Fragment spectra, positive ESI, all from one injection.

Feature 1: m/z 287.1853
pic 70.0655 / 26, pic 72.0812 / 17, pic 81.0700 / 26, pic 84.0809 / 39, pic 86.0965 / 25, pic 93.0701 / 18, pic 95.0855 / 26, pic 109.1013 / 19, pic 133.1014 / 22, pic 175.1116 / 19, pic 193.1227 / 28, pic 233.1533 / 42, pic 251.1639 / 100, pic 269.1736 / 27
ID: Mass differences fit 2 H2O to 251.1639, 3 H2O to 233.1533. By mass alone: 109.1013 C8H13+, 95.0855 C7H11+, 93.0701 C7H9+, 86.0965 C5H12N+, 84.0809 C5H10N+, 81.0700 C6H9+, 72.0812 C4H10N+, 70.0655 C4H8N+. Often a marker: 86.0965 (leucine or isoleucine immonium), 84.0809 (lysine or pipecolate immonium), 70.0655 (proline immonium); isomers are possible. It comes off at 2.7 min.

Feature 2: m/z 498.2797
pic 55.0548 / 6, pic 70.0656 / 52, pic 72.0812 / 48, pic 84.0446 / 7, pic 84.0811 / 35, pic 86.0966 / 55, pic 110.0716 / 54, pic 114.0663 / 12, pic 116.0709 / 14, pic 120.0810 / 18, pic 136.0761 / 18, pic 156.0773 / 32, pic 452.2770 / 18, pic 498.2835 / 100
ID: By mass alone: 136.0761 C8H10NO+, 120.0810 C8H10N+, 116.0709 C5H10NO2+, 86.0966 C5H12N+, 84.0811 C5H10N+, 84.0446 C4H6NO+, 72.0812 C4H10N+, 70.0656 C4H8N+, 55.0548 C4H7+. Often a marker: 136.0761 (tyrosine immonium), 120.0810 (phenylalanine immonium), 86.0966 (leucine or isoleucine immonium); isomers are possible. Ranked ion formulas (unconfirmed): C24H40N3O8+ (97% of fragment height). It comes off at 2.7 min.

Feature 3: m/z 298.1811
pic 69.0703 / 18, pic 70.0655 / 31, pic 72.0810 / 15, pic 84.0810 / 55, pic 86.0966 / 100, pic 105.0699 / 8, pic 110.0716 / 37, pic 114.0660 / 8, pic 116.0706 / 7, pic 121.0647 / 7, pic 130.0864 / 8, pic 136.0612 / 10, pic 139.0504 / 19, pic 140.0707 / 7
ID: By mass alone: 116.0706 C5H10NO2+, 105.0699 C8H9+, 86.0966 C5H12N+, 84.0810 C5H10N+, 72.0810 C4H10N+, 70.0655 C4H8N+, 69.0703 C5H9+. Often a marker: 86.0966 (leucine or isoleucine immonium), 84.0810 (lysine or pipecolate immonium), 70.0655 (proline immonium); isomers are possible. It comes off at 2.7 min.

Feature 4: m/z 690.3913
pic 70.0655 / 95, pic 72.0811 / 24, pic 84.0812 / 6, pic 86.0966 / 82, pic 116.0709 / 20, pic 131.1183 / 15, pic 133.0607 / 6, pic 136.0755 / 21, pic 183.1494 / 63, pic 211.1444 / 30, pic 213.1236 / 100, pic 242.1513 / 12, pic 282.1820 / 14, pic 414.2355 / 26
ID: By mass alone: 131.1183 C6H15N2O+, 116.0709 C5H10NO2+, 86.0966 C5H12N+, 84.0812 C5H10N+, 72.0811 C4H10N+, 70.0655 C4H8N+. Often a marker: 86.0966 (leucine or isoleucine immonium), 70.0655 (proline immonium); isomers are possible. It comes off at 2.8 min.

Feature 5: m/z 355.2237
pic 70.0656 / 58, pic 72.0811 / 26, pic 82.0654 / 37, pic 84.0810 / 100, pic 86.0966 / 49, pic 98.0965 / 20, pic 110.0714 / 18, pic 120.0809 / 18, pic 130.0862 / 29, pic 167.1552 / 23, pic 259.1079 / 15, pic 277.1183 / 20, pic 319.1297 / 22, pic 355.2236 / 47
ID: Ranked ion formulas (unconfirmed): C18H31N2O5+ (75% of fragment height). If right, neutral C18H30N2O5, [M+H]+. If C18H31N2O5+: main product ions: 167.1552 C10H19N2+, 130.0862 C6H12NO2+, 120.0809 C8H10N+, 98.0965 C6H12N+, 86.0966 C5H12N+, 84.0810 C5H10N+, 82.0654 C5H8N+, 72.0811 C4H10N+, 70.0656 C4H8N+. It comes off at 2.8 min.

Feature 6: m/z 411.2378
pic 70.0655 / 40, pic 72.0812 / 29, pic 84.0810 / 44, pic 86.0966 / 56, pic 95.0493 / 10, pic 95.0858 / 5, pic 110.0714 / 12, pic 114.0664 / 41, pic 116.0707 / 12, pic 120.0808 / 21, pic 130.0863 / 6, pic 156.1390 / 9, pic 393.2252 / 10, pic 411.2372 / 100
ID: By mass alone: 156.1390 C9H18NO+, 120.0808 C8H10N+, 116.0707 C5H10NO2+, 95.0858 C7H11+, 86.0966 C5H12N+, 84.0810 C5H10N+, 72.0812 C4H10N+, 70.0655 C4H8N+. Often a marker: 120.0808 (phenylalanine immonium), 86.0966 (leucine or isoleucine immonium), 84.0810 (lysine or pipecolate immonium); isomers are possible. It comes off at 2.9 min.

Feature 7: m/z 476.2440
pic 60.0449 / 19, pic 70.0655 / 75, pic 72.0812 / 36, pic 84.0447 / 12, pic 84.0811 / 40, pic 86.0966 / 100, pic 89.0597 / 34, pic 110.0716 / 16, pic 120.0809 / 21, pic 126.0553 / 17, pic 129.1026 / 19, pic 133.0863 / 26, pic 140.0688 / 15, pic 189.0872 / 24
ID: By mass alone: 133.0863 C6H13O3+, 129.1026 C6H13N2O+, 126.0553 C6H8NO2+, 120.0809 C8H10N+, 89.0597 C4H9O2+, 86.0966 C5H12N+, 84.0811 C5H10N+, 84.0447 C4H6NO+, 72.0812 C4H10N+, 70.0655 C4H8N+, 60.0449 C2H6NO+. Often a marker: 133.0863 (polyethylene glycol unit), 120.0809 (phenylalanine immonium), 89.0597 (polyethylene glycol unit); isomers are possible. It comes off at 2.9 min.

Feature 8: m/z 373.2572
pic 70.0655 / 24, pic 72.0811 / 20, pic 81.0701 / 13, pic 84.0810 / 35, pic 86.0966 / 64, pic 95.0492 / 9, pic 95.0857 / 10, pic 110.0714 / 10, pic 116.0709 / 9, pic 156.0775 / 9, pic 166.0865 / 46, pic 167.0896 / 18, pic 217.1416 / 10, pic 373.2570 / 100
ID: By mass alone: 116.0709 C5H10NO2+, 95.0857 C7H11+, 86.0966 C5H12N+, 84.0810 C5H10N+, 81.0701 C6H9+, 72.0811 C4H10N+, 70.0655 C4H8N+. Often a marker: 86.0966 (leucine or isoleucine immonium), 84.0810 (lysine or pipecolate immonium), 70.0655 (proline immonium); isomers are possible. It comes off at 3.0 min.

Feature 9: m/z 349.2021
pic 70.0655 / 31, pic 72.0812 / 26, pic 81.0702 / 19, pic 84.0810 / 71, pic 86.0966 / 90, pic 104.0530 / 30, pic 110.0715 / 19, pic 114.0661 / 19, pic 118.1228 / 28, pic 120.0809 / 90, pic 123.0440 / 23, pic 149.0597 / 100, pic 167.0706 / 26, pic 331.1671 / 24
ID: By mass alone: 120.0809 C8H10N+, 118.1228 C6H16NO+, 114.0661 C4H8N3O+, 86.0966 C5H12N+, 84.0810 C5H10N+, 81.0702 C6H9+, 72.0812 C4H10N+, 70.0655 C4H8N+. Often a marker: 120.0809 (phenylalanine immonium), 86.0966 (leucine or isoleucine immonium), 84.0810 (lysine or pipecolate immonium); isomers are possible. It comes off at 3.0 min.

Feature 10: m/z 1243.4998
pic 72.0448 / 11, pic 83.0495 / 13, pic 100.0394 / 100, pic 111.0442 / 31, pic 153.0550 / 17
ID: By mass alone: 153.0550 C8H9O3+, 100.0394 C4H6NO2+, 83.0495 C5H7O+, 72.0448 C3H6NO+. It comes off at 3.2 min.

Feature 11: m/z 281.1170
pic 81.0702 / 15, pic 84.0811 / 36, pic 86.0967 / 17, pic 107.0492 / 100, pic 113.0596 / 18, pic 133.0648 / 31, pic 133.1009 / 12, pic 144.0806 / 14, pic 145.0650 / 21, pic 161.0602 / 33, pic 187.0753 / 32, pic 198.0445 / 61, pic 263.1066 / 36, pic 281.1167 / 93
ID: Mass differences fit H2O to 263.1066. By mass alone: 144.0806 C10H10N+, 133.1009 C10H13+, 86.0967 C5H12N+, 84.0811 C5H10N+, 81.0702 C6H9+. Often a marker: 86.0967 (leucine or isoleucine immonium), 84.0811 (lysine or pipecolate immonium); isomers are possible. It comes off at 3.2 min.

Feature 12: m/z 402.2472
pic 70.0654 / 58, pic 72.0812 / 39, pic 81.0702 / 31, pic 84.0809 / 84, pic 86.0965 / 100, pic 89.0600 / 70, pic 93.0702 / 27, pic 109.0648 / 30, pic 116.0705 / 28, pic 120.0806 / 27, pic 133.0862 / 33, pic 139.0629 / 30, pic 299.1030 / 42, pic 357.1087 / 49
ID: By mass alone: 133.0862 C6H13O3+, 120.0806 C8H10N+, 116.0705 C5H10NO2+, 93.0702 C7H9+, 89.0600 C4H9O2+, 86.0965 C5H12N+, 84.0809 C5H10N+, 81.0702 C6H9+, 72.0812 C4H10N+, 70.0654 C4H8N+. Often a marker: 133.0862 (polyethylene glycol unit), 120.0806 (phenylalanine immonium), 89.0600 (polyethylene glycol unit); isomers are possible. Ranked ion formulas (unconfirmed): C20H36NO7+ (89% of fragment height). It comes off at 3.3 min.

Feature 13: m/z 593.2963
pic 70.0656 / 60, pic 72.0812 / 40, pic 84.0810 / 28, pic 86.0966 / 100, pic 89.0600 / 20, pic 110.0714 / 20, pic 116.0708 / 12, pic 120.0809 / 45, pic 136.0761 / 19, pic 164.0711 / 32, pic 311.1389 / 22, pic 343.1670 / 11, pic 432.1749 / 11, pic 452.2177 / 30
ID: By mass alone: 136.0761 C8H10NO+, 120.0809 C8H10N+, 116.0708 C5H10NO2+, 89.0600 C4H9O2+, 86.0966 C5H12N+, 84.0810 C5H10N+, 72.0812 C4H10N+, 70.0656 C4H8N+. Often a marker: 136.0761 (tyrosine immonium), 120.0809 (phenylalanine immonium), 89.0600 (polyethylene glycol unit); isomers are possible. It comes off at 3.3 min.

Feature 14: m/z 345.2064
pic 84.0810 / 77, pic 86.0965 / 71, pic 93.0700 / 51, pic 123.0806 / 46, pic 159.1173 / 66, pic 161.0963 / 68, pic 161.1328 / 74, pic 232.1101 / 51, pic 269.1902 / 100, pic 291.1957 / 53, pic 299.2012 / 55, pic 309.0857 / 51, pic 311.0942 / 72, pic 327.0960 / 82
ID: Mass differences fit CH2O2 to 299.2012. By mass alone: 161.1328 C12H17+, 159.1173 C12H15+, 93.0700 C7H9+, 86.0965 C5H12N+, 84.0810 C5H10N+. Often a marker: 86.0965 (leucine or isoleucine immonium), 84.0810 (lysine or pipecolate immonium); isomers are possible. It comes off at 3.4 min.

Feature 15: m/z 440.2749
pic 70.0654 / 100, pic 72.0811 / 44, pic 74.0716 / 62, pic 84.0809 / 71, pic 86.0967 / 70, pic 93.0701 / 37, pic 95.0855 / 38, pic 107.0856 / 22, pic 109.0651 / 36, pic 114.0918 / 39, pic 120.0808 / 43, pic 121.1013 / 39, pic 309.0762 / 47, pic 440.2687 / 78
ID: By mass alone: 121.1013 C9H13+, 120.0808 C8H10N+, 114.0918 C6H12NO+, 109.0651 C7H9O+, 107.0856 C8H11+, 95.0855 C7H11+, 93.0701 C7H9+, 86.0967 C5H12N+, 84.0809 C5H10N+, 74.0716 C2H8N3+, 72.0811 C4H10N+, 70.0654 C4H8N+. Often a marker: 120.0808 (phenylalanine immonium), 86.0967 (leucine or isoleucine immonium), 84.0809 (lysine or pipecolate immonium); isomers are possible. Ranked ion formulas (unconfirmed): C22H38N3O6+ (91% of fragment height). It comes off at 3.5 min.
